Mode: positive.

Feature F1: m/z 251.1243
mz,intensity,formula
55.0538,23,C4H7+
57.0694,21,C4H9+
59.0486,29,C3H7O+
67.0536,22,C5H7+
69.0692,27,C5H9+
77.0379,19,C6H5+
79.0535,19,C6H7+
81.0691,31,C6H9+
91.0535,17,C7H7+
93.0691,26,C7H9+
95.0483,92,C6H7O+
95.0846,22,C7H11+
105.0439,27,
107.0483,91,C7H7O+
107.0846,33,C8H11+
119.0847,19,C9H11+
121.0639,25,C8H9O+
123.0796,19,C8H11O+
131.0845,18,C10H11+
137.0698,33,
140.9994,42,
145.1004,22,C11H13+
149.0225,19,
149.0587,25,C9H9O2+
149.0951,84,C10H13O+
150.0258,23,
177.0535,25,
178.0570,34,
191.1055,19,C12H15O2+ (H5NaO2 lost)
195.1160,23,
205.1326,20,
207.1000,20,
209.1160,100,C12H17O3+ (H3NaO lost)
219.0463,39,
223.0854,22,
251.1237,93,C12H20NaO4+ (precursor)
Annotation: Tentative composition C12H20NaO4+. The call may need more than this one scan. (p = 0.67). Elutes at 750 s.

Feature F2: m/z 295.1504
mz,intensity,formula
55.0174,14,C3H3O+
55.0538,9,C4H7+
67.0536,9,C5H7+
69.0693,8,C5H9+
81.0691,13,C6H9+
91.0536,6,C7H7+
93.0690,9,C7H9+
95.0848,9,C7H11+
101.0225,22,C4H5O3+
103.0381,13,C4H7O3+
105.0687,8,C8H9+
107.0482,11,C7H7O+
107.0847,11,C8H11+
109.1001,8,C8H13+
119.0845,8,C9H11+
121.1002,6,C9H13+
123.0794,6,C8H11O+
129.0535,7,C6H9O3+
147.0794,7,C10H11O+
149.0952,17,C10H13O+
157.1002,7,C12H13+
159.1158,6,C12H15+
161.0948,6,C11H13O+
163.1109,6,C11H15O+
165.0536,14,
175.1104,7,C12H15O+
189.0897,9,C12H13O2+
193.0845,9,C11H13O3+
203.1054,29,C13H15O2+ (CH9NaO3 lost)
221.1153,16,C13H17O3+ (CH7NaO2 lost)
231.1002,12,
235.1277,10,
237.1448,17,C12H22NaO3+ (C2H2O2 lost)
277.1379,6,
280.1202,6,
295.1479,100,C14H24NaO5+ (precursor)
Annotation: Tentative composition C14H24NaO5+. A better scan would help confirm this. (p = 0.75). Elutes at 750 s.

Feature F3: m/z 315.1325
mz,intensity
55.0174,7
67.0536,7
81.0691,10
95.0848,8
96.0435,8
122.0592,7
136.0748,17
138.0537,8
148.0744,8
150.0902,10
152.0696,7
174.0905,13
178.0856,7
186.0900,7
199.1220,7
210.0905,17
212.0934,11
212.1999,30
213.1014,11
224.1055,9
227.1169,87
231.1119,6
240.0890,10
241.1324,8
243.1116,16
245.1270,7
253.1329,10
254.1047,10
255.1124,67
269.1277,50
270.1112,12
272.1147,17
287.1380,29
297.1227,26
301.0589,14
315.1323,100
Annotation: Composition C17H19N2O4+; not identified further. A better scan would help confirm this. Elutes at 750 s.

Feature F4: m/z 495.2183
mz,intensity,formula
57.0693,12,C4H9+
60.0803,9,
69.0694,4,C5H9+
71.0844,5,C5H11+
81.0693,8,C6H9+
85.0276,100,C4H5O2+
85.1007,5,C6H13+
86.0312,11,
95.0845,9,C7H11+
97.1006,5,C7H13+
103.0378,4,C4H7O3+
109.1004,5,C8H13+
135.1159,5,C10H15+
142.9376,17,
165.0896,11,C10H13O2+
184.0720,8,
275.1972,8,
301.1779,7,C19H25O3+
319.1499,7,C16H24NaO5+
319.1864,25,C17H28NaO4+
319.2234,12,C20H31O3+
327.0761,14,
383.1378,9,
392.2709,5,
433.2173,8,C22H34NaO7+ (CH2O3 lost)
436.3430,5,
463.2240,7,
477.2404,11,
Annotation: C23H36NaO10+; most likely C23H36O10 as [M+Na]+. No structure assigned. A better scan would help confirm this. (p = 0.72). Elutes at 750 s.

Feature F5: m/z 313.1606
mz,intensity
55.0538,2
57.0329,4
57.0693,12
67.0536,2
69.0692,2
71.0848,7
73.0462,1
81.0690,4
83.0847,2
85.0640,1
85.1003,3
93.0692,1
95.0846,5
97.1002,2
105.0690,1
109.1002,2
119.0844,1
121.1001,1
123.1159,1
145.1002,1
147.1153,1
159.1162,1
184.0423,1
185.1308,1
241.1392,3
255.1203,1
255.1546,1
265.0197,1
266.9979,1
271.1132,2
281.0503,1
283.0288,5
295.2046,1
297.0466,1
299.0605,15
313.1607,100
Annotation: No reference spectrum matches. No confident formula. Neutral losses: C3H6 to 271.1132. Fragments with one fitting formula: 159.1162 C12H15+, 147.1153 C11H15+, 145.1002 C11H13+, 123.1159 C9H15+, 121.1001 C9H13+, 119.0844 C9H11+, 109.1002 C8H13+, 105.0690 C8H9+, 97.1002 C7H13+, 95.0846 C7H11+, 93.0692 C7H9+, 85.1003 C6H13+, 85.0640 C5H9O+, 83.0847 C6H11+, 81.0690 C6H9+, 71.0848 C5H11+, 69.0692 C5H9+, 67.0536 C5H7+, 57.0693 C4H9+, 57.0329 C3H5O+, 55.0538 C4H7+. Elutes at 751 s.

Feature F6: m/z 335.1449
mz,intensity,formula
55.0538,13,C4H7+
57.0765,10,
59.0489,10,C3H7O+
67.0535,16,C5H7+
69.0693,13,C5H9+
81.0694,28,C6H9+
83.0482,10,C5H7O+
84.9591,20,
91.0545,16,C7H7+
93.0691,16,C7H9+
95.0845,32,C7H11+
105.0688,11,C8H9+
107.0847,20,C8H11+
109.0637,15,C7H9O+
109.1002,22,C8H13+
111.0799,11,C7H11O+
119.0850,20,C9H11+
121.1001,16,C9H13+
133.1002,12,C10H13+
147.0788,11,C10H11O+
147.1159,17,C11H15+
159.0787,12,C11H11O+
159.1164,10,C12H15+
161.0948,14,C11H13O+
161.1331,12,
175.1116,10,
187.1111,14,C13H15O+
203.1057,15,C13H15O2+
209.1312,14,
215.2268,11,
223.1479,10,
275.1249,13,C16H19O4+ (H5NaO2 lost)
277.1394,29,C14H22NaO4+ (C2H2O2 lost)
277.1725,17,
317.1722,14,
335.1433,100,C16H24NaO6+ (precursor)
Annotation: Tentative composition C16H24NaO6+. (p = 0.80). Elutes at 751 s.

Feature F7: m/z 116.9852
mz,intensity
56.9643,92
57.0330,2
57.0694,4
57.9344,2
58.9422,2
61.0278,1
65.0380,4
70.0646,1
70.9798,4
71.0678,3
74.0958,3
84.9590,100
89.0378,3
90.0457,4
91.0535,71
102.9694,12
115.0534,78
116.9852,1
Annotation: Probably not a sample metabolite as such: calcium adduct ion, CaC2H5O3+. (p = 0.54). Elutes at 751 s.

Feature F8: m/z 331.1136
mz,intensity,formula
55.0537,39,C4H7+
57.0694,55,C4H9+
67.0536,47,C5H7+
69.0693,48,C5H9+
71.0849,31,C5H11+
81.0691,91,C6H9+
83.0849,33,C6H11+
85.1005,56,C6H13+
93.0690,71,C7H9+
95.0847,100,C7H11+
97.0640,42,C6H9O+
105.0691,45,C8H9+
107.0846,50,C8H11+
109.1003,50,C8H13+
113.0951,35,C7H13O+
119.0847,70,C9H11+
121.1002,79,C9H13+
133.1003,41,C10H13+
135.1158,31,C10H15+
139.1108,33,C9H15O+
145.1002,36,C11H13+
147.0793,36,C10H11O+
147.1159,35,C11H15+
157.1006,31,C12H13+
161.0949,36,C11H13O+
175.1104,29,C12H15O+
239.1778,48,
253.1937,57,
267.1730,66,
271.2046,69,
277.2151,32,
285.1416,36,
285.1835,81,
295.2256,36,
313.1778,49,
331.1099,62,C16H20NaO6+ (precursor)
Annotation: Tentative composition C16H20NaO6+. (p = 0.70). Elutes at 752 s.

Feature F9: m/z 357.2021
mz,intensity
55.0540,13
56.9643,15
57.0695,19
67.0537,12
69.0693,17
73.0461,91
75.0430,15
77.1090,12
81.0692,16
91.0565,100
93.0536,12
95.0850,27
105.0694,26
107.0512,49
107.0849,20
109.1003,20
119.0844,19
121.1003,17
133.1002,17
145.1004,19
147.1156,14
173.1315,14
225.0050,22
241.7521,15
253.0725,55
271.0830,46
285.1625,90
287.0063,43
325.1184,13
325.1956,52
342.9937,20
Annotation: Tentative composition C20H30NaO4+. A better scan would help confirm this. Elutes at 752 s.

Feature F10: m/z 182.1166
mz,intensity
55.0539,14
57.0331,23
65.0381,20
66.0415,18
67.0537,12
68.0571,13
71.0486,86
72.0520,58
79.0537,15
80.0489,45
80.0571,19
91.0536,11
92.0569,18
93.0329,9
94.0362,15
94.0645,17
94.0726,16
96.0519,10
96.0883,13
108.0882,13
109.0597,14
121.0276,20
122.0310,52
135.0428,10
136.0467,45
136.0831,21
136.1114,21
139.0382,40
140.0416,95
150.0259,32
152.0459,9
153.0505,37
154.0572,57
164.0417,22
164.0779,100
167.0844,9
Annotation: C10H16NO2+; most likely C10H15NO2 as [M+H]+. No structure assigned. Much of the strong signal is not assigned to this ion. Elutes at 752 s.

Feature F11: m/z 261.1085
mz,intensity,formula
55.0538,54,C4H7+
57.0694,32,C4H9+
67.0536,53,C5H7+
69.0693,54,C5H9+
71.0486,17,C4H7O+
79.0535,30,C6H7+
81.0691,100,C6H9+
83.0848,22,C6H11+
85.0639,27,C5H9O+
91.0534,29,C7H7+
93.0690,89,C7H9+
95.0482,17,C6H7O+
95.0847,83,C7H11+
105.0690,48,C8H9+
107.0847,86,C8H11+
109.1003,46,C8H13+
119.0844,47,C9H11+
121.1001,87,C9H13+
123.0792,27,C8H11O+
123.1159,22,C9H15+
129.0685,19,C10H9+
131.0846,17,C10H11+
133.1002,43,C10H13+
135.0792,21,C9H11O+
135.1156,34,C10H15+
143.0850,18,C11H11+
145.1002,27,C11H13+
147.1159,35,C11H15+
149.1314,71,C11H17+
161.0957,19,C11H13O+
163.1473,17,
171.1161,17,
179.0326,23,
189.0895,25,C12H13O2+ (CH5NaO2 lost)
189.1261,18,
245.0783,21,
Annotation: C13H18NaO4+; most likely C13H18O4 as [M+Na]+. No structure assigned. (p = 0.71). Elutes at 752 s.

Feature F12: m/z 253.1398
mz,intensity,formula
55.0538,28,C4H7+
57.0694,24,C4H9+
67.0536,23,C5H7+
69.0693,33,C5H9+
79.0536,26,C6H7+
81.0691,53,C6H9+
91.0534,23,C7H7+
93.0692,40,C7H9+
95.0483,18,C6H7O+
95.0848,39,C7H11+
105.0691,33,C8H9+
107.0847,27,C8H11+
109.0639,17,C7H9O+
109.1003,35,C8H13+
119.0847,22,C9H11+
121.0639,18,C8H9O+
121.1001,28,C9H13+
133.1002,29,C10H13+
143.0845,31,C11H11+
145.1004,22,C11H13+
147.1158,23,C11H15+
154.9996,20,
157.1000,27,C12H13+ (H9NaO4 lost)
159.1156,25,C12H15+ (H7NaO4 lost)
167.1032,20,C8H16NaO2+ (C4H6O2 lost)
171.1158,23,
179.0861,14,
183.1160,21,
189.1270,14,
197.1315,34,
201.0045,18,
211.1472,17,
217.1211,19,
225.0961,16,
239.0947,16,
253.1383,100,C12H22NaO4+ (precursor)
Annotation: Tentative composition C12H22NaO4+. The call may need more than this one scan. (p = 0.79). Elutes at 752 s.

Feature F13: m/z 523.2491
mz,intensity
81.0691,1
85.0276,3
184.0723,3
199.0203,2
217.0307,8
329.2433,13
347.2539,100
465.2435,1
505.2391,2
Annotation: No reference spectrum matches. No confident formula. Elutes at 753 s.

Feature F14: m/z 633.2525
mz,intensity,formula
86.0960,3,
184.0720,7,
190.0852,6,C11H12NO2+
199.0199,8,
205.0960,7,C11H13N2O2+
225.1006,3,
227.1177,3,
239.1181,2,
243.1106,2,
255.1118,12,C15H15N2O2+
264.2670,6,
265.2698,3,
267.1121,3,
271.1067,4,
271.1424,8,C16H19N2O2+
273.1220,4,
281.2436,25,
283.1071,3,
284.1138,4,
285.1217,5,C16H17N2O3+
286.1293,5,
299.1050,4,C21H15O2+
299.1375,100,C17H19N2O3+
300.1450,3,
301.1167,6,C16H17N2O4+
309.1236,2,
315.1346,4,
317.1122,3,
327.1324,7,C18H19N2O4+
369.1453,2,
399.1533,3,
411.1537,4,
427.1475,9,C22H23N2O7+
429.1641,6,
457.2751,10,
633.2574,11,C33H37N4O9+ (precursor)
Annotation: Tentative composition C33H37N4O9+. Another ion of the same compound would help confirm this. (p = 0.61). Elutes at 753 s.

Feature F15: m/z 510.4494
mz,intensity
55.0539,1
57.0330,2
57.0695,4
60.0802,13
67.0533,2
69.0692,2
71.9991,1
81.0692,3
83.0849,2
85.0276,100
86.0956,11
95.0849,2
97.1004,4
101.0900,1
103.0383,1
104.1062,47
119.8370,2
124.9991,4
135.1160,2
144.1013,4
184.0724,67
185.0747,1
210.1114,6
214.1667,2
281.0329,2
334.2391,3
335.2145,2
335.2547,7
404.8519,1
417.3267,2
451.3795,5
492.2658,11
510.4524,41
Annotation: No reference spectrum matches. No confident formula. Fragments with one fitting formula: 104.1062 C5H14NO+, 86.0956 C5H12N+, 85.0276 C4H5O2+, 60.0802 C3H10N+. Elutes at 754 s.

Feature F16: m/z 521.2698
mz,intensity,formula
55.0538,3,
57.0694,5,C4H9+
67.0536,5,C5H7+
69.0693,5,C5H9+
71.0850,3,
73.0463,5,
79.0535,3,
81.0692,6,C6H9+
83.0847,6,C6H11+
85.0275,5,C4H5O2+
86.0959,3,
91.0565,5,
95.0849,6,C7H11+
97.1004,4,C7H13+
104.1062,3,
109.0997,4,C8H13+
121.0994,4,
123.1160,3,
149.0441,4,
167.0539,9,C5H11O6+
184.0721,19,C9H12O4+•
185.0759,4,
199.0199,3,
203.0699,3,
217.0306,4,
264.2675,6,
280.2624,6,
299.0609,8,
300.0605,8,
301.0576,13,
327.2269,8,C20H32NaO2+
345.2383,100,C20H34NaO3+
346.9725,6,
359.0290,3,
449.2928,3,
503.4996,6,
Annotation: C26H42NaO9+; most likely C26H42O9 as [M+Na]+. No structure assigned. (p = 0.87). Elutes at 754 s.

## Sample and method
Species: Homo sapiens
Instrument: Orbitrap Fusion Lumos
Preparation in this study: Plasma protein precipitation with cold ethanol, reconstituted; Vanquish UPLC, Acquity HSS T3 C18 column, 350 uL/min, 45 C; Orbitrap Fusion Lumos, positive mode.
Method: C18 HSS T3, positive mode
Material: plasma (NIST SRM 1950)
Extract: cold ethanol protein precipitation
Project: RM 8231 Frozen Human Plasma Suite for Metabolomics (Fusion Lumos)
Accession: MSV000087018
